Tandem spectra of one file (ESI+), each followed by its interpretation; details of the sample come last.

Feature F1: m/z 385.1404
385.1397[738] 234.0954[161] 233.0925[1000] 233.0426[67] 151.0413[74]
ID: Tentative composition C20H21N2O6+. This ion alone may not settle the call. Retention time: 212 s.

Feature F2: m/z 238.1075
149.1065[367] 125.0667[60] 121.0823[55] 120.0800[1000][C8H10N+] 107.0569[55]
103.0526[115] 98.9765[74]
ID: [M+H]+ of C12H15NO4; best candidate, uncertain: N-lactoyl-phenylalanine, CC(O)C(=O)NC(Cc1ccccc1)C(=O)O. This spectrum alone may not be enough to confirm it. Retention time: 218 s.
Candidates for C12H15NO4 [M+H]+, with the chance of each: N-lactoyl-phenylalanine, CC(O)C(=O)NC(Cc1ccccc1)C(=O)O 55%; none of these 45%

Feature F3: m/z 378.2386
333.1332[425] 305.1365[353] 287.1289[205] 187.0610[135][C11H9NO2+•] 185.1633[327][C10H21N2O+]
127.0377[1000][C6H7O3+] 103.0380[333][C4H7O3+] 99.0431[373][C5H7O2+] 86.0960[226][C5H12N+] 85.0279[262][C4H5O2+]
ID: Tentative composition C20H32N3O4+. Retention time: 232 s.

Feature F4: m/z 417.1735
417.1734[1000][C17H30NaO10+ precursor] 399.1634[27] 357.1533[60][C17H25O8+ (loss of H5NaO2)] 356.1808[30] 355.1727[151][C16H28NaO7+ (loss of CH2O3)]
349.1174[27] 329.0849[22] 307.1042[38] 287.0755[23] 273.1306[38]
ID: Tentatively CCCC(C)OC1OC(COC(=O)CC(C)(O)CC(=O)O)C(O)C(O)C1O or a related isomer (C17H30O10, [M+Na]+). Retention time: 233 s.
Candidates for C17H30O10 [M+Na]+, with the chance of each: CCCC(C)OC1OC(COC(=O)CC(C)(O)CC(=O)O)C(O)C(O)C1O 52%; none of these 48%

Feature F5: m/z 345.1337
207.0674[94] 194.0902[74] 193.0858[1000][C11H13O3+] 165.0545[161][C9H9O3+] 161.0583[101][C10H9O2+]
151.0369[265] 147.0438[382][C9H7O2+] 139.0362[79] 123.0432[483][C7H7O2+] 119.0492[77][C8H7O+]
ID: Ion C19H21O6+, likely [M+H]+ of C19H20O6; structure open. Retention time: 251 s.

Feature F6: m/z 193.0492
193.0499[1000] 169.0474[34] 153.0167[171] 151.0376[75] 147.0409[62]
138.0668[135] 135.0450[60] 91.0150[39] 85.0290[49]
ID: Tentative composition C10H9O4+. This spectrum alone may not be enough to confirm it. Retention time: 253 s.

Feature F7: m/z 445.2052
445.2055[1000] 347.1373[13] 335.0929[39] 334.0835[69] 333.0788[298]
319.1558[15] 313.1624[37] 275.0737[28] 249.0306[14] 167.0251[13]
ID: Ranked ion formulas (unconfirmed): C25H33O5S+ 0.14. Losses from the precursor: C5H8O4 to 313.1624. Retention time: 258 s.

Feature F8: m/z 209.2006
209.2005[1000][C13H25N2+ precursor] 167.1518[195] 167.1180[368] 149.1073[98] 140.1245[84]
139.1218[972][C8H15N2+ (loss of C5H10)] 124.0975[152] 123.0886[110] 110.0833[88] 97.0764[167][C5H9N2+]
ID: Tentative composition C13H25N2+. This spectrum alone may not be enough to confirm it. Retention time: 269 s.

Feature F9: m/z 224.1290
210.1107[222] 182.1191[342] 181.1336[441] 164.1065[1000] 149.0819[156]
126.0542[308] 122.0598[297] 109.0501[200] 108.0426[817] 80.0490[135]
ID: Losses from the precursor: C2H4O2 to 164.1065. Small ions: 164.1065 C10H14NO+, 122.0598 C7H8NO+, 80.0490 C5H6N+. Retention time: 302 s.

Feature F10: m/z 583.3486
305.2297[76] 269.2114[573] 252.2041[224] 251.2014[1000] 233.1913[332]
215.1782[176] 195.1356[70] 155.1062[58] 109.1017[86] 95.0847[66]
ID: Small ions: 155.1062 C9H15O2+, 95.0847 C7H11+. Retention time: 310 s.

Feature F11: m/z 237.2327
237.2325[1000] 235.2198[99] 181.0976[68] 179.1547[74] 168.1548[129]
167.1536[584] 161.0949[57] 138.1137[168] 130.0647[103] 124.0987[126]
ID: Ranked ion formulas (unconfirmed): C15H29N2+ 0.62. The first would be C15H28N2 as [M+H]+. Small ions: 167.1536 C10H19N2+. Retention time: 312 s.

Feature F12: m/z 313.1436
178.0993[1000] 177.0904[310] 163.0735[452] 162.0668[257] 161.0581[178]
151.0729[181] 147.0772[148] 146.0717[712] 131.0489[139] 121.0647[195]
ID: Ion formula C19H21O4+; adduct and structure open. Retention time: 343 s.

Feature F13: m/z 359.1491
208.1095[1000][C12H16O3+•] 194.0905[128] 193.0855[771][C11H13O3+] 192.0769[118][C11H12O3+•] 179.0694[215][C10H11O3+]
177.0539[734][C10H9O3+] 176.0819[171][C11H12O2+•] 165.0916[118] 161.0600[136] 133.0640[201][C9H9O+]
ID: Ion C20H23O6+, likely [M+H]+ of C20H22O6; structure open. Retention time: 375 s.
Candidates for C20H22O6 [M+H]+, with the chance of each: COc1cc(C2Oc3cc(C(C)=O)ccc3OC2C)cc(OC)c1OC (in silico) 15%; none of these 85%

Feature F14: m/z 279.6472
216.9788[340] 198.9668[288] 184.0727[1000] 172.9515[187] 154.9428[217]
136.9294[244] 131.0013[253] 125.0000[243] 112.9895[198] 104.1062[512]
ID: Not annotated. Retention time: 410 s.

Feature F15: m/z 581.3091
427.3071[55] 340.2924[83] 339.2906[415] 317.0607[68][C9H18O10P+] 265.2523[207][C18H33O+]
247.2425[105] 155.0098[1000][C3H8O5P+] 149.1315[58][C11H17+] 135.1170[62][C10H15+] 98.9839[117][H4O4P+]
ID: Tentatively the lipid LPI 18:1 (C27H51O12P, [M+H-H2O]+). Retention time: 417 s.

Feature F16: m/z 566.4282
453.3438[146] 425.3490[70] 341.2623[118] 340.2598[571] 295.2385[102]
267.2430[68][C16H31N2O+] 228.1781[133] 227.1751[1000][C12H23N2O2+] 199.1801[456][C11H23N2O+] 86.0958[106][C5H12N+]
ID: Tentatively Viscumamide, CCC(C)C1NC(=O)C(CC(C)C)NC(=O)C(C(C)CC)NC(=O)C(CC(C)C)NC(=O)C(CC(C)C)NC1=O or a related isomer (C30H55N5O5, [M+H]+). Retention time: 433 s.
Candidates for C30H55N5O5 [M+H]+, with the chance of each: CC(C)CC1NC(=O)C(CC(C)C)NC(=O)C(CC(C)C)NC(=O)C(CC(C)C)NC(=O)C(CC(C)C)NC1=O 19%; Viscumamide, CCC(C)C1NC(=O)C(CC(C)C)NC(=O)C(C(C)CC)NC(=O)C(CC(C)C)NC(=O)C(CC(C)C)NC1=O 13%; Clavatustide C, CCC(C)C1NC(=O)C(CC(C)C)NC(=O)C(CC(C)C)NC(=O)C(CC(C)C)NC(=O)C(C(C)CC)NC1=O 7%; Cyclo-(L-Ile-Leu-Leu-Leu-Leu), CCC(C)C1NC(=O)C(CC(C)C)NC(=O)C(CC(C)C)NC(=O)C(CC(C)C)NC(=O)C(CC(C)C)NC1=O 7%; none of these 54%

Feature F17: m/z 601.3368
342.3075[267] 341.3050[1000][C21H41O3+] 261.0381[50][C13H9O6+] 155.0096[101][C3H8O5P+]
ID: Likely the lipid LPI 18:0 (C27H53O12P, [M+H]+). Retention time: 444 s.

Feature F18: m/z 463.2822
353.1973[73] 338.2797[315] 337.2733[1000][C21H37O3+] 263.2342[64][C18H31O+] 201.0520[153][C5H14O6P+]
183.0413[578][C5H12O5P+] 155.0106[666][C3H8O5P+] 127.0137[370] 109.0999[88][C8H13+] 98.9829[314][H4O4P+]
ID: Tentatively CCCCCC=CCC=CCCCCCCCC(=O)OCC(O)COP(=O)(O)OCC or a related isomer (C23H43O7P, [M+H]+). Retention time: 452 s.
Candidates for C23H43O7P [M+H]+, with the chance of each: CCCCCC=CCC=CCCCCCCCC(=O)OCC(O)COP(=O)(O)OCC 41%; CCCCCC=CCC=CCCCCCCCC(=O)OC(CO)COP(=O)(O)OCC (in silico) 5%; none of these 54%

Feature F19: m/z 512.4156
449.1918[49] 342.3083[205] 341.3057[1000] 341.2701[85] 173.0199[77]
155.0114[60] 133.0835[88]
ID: Ion formula C26H58NO8+; adduct and structure open. This scan alone may not settle the call. Some main peaks are unassigned, so the spectrum may be mixed. Retention time: 467 s.

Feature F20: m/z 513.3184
342.3085[183] 341.3053[1000][C21H41O3+] 173.0228[63] 155.0122[109] 98.9836[65][H4O4P+]
ID: Likely the lipid LPG 18:0 (C24H49O9P, [M+H]+). Retention time: 469 s.

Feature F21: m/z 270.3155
270.3143[1000][C18H40N+ precursor] 85.1006[117][C6H13+] 71.0854[42][C5H11+]
ID: Ion formula C18H40N+; adduct and structure open. Retention time: 472 s.

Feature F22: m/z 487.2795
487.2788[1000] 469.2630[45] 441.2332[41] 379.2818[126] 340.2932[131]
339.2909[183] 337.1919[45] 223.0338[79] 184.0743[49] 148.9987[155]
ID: Ion formula C23H45NaO7P+; adduct and structure open. This ion alone may not settle the call. Retention time: 484 s.

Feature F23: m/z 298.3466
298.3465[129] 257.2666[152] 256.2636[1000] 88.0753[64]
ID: Tentative composition C20H44N+. Some main peaks are unassigned, so the spectrum may be mixed. Retention time: 500 s.

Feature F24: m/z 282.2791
282.2793[872][C18H36NO+ precursor] 135.1154[1000][C10H15+] 121.1003[762][C9H13+] 114.0910[630][C6H12NO+] 111.0793[701][C7H11O+]
107.0846[702][C8H11+] 100.0748[646][C5H10NO+] 97.1003[760][C7H13+] 97.0650[699][C6H9O+] 83.0852[908][C6H11+]
ID: Tentatively the lipid FA 18:1 amide (C18H35NO, [M+H]+). Retention time: 509 s.

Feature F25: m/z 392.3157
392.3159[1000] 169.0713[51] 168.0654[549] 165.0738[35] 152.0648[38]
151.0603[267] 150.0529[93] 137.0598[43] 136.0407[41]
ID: Small ions: 168.0654 C8H10NO3+, 137.0598 C8H9O2+. Retention time: 530 s.

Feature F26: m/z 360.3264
360.3265[429][C24H42NO+ precursor] 256.2635[62][C16H34NO+] 122.0960[196][C8H12N+] 106.0724[77] 105.0692[1000][C8H9+]
ID: [M+H]+ of C24H41NO; probably C16 0 N-Acyl 2-phenylethylamine, CCCCCCCCCCCCCCCC(=O)NCCc1ccccc1 or a near isomer. Retention time: 565 s.
Candidates for C24H41NO [M+H]+, with the chance of each: C16 0 N-Acyl 2-phenylethylamine, CCCCCCCCCCCCCCCC(=O)NCCc1ccccc1 80%; none of these 20%

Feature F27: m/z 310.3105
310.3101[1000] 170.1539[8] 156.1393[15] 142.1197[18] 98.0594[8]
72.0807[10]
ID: Ion formula C20H40NO+; adduct and structure open. Retention time: 567 s.

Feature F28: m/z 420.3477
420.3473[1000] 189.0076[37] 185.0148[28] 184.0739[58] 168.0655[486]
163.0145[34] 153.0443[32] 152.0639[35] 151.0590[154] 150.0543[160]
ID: Small ions: 168.0655 C8H10NO3+. Retention time: 567 s.

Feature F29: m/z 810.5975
810.5984[1000][C44H86NNaO8P+ precursor] 753.5311[68] 752.5281[277] 751.5255[572][C41H77NaO8P+ (loss of C3H9N)] 628.5372[187]
627.5325[398] 606.5545[108] 605.5507[219] 184.0729[827] 146.9811[695][C2H5NaO4P+]
ID: Ion formula C44H86NNaO8P+; adduct and structure open. This scan alone may not settle the call. Retention time: 570 s.

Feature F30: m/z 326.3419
326.3417[1000][C21H44NO+ precursor] 257.2666[80] 256.2636[452][C16H34NO+ (loss of C5H10)] 102.0905[20][C5H12NO+]
ID: Ion C21H44NO+, likely [M+H]+ of C21H43NO; structure open. Retention time: 571 s.
Candidates for C21H43NO [M+H]+, with the chance of each: amylamine-C16:0, CCCCCCCCCCCCCCCC(=O)NCCCCC 16%; N-(3-methylbutyl)hexadecanamide, CCCCCCCCCCCCCCCC(=O)NCCC(C)C 10%; CCCCCCCCCCCCCCCC(=O)NCC(C)CC (in silico) 6%; none of these 68%

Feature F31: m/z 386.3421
386.3421[520][C26H44NO+ precursor] 148.0751[76][C9H10NO+] 122.0959[269][C8H12N+] 106.0729[89] 105.0691[1000][C8H9+]
ID: Tentatively the lipid FA 18:1 amide of phenethylamine (C26H43NO, [M+H]+). Retention time: 571 s.

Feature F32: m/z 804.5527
804.5508[915][C44H80NNaO8P+ precursor] 751.5251[154] 746.4795[264][C41H72NaO8P+•] 745.4786[494][C41H71NaO8P+ (loss of C3H9N)] 627.5328[159]
622.4890[295] 621.4867[671][C41H65O4+] 599.5029[243] 184.0732[427] 146.9814[1000][C2H5NaO4P+]
ID: Tentatively the lipid PC 36:4 (C44H80NO8P, [M+Na]+). Retention time: 574 s.

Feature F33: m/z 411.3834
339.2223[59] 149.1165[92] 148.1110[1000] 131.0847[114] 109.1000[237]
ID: Small ions: 148.1110 C10H14N+, 131.0847 C10H11+, 109.1000 C8H13+. Retention time: 588 s.

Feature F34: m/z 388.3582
388.3578[602][C26H46NO+ precursor] 284.2950[73][C18H38NO+] 122.0958[267][C8H12N+] 106.0727[85] 105.0693[1000][C8H9+]
ID: Tentatively N-(2-phenylethyl)octadecanamide, CCCCCCCCCCCCCCCCCC(=O)NCCc1ccccc1 or a related isomer (C26H45NO, [M+H]+). The candidate was generated in silico. Retention time: 597 s.
Candidates for C26H45NO [M+H]+, with the chance of each: N-(2-phenylethyl)octadecanamide, CCCCCCCCCCCCCCCCCC(=O)NCCc1ccccc1 (in silico) 68%; none of these 32%

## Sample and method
Source given for the study: food metagenome
Mass spectrometer: maXis
Preparation in this study: Standard ethanol extraction of food; C18 reversed-phase UHPLC, Bruker maXis Impact, positive polarity LC-MS/MS.
Run details: material: food; method: C18 RP-UHPLC, positive polarity, maXis Impact; extract: ethanol
Title: GFOP - Food - Plate9 complex
Tags: Global FoodOmics, GFOP, food, complex, metabolome, microbiome
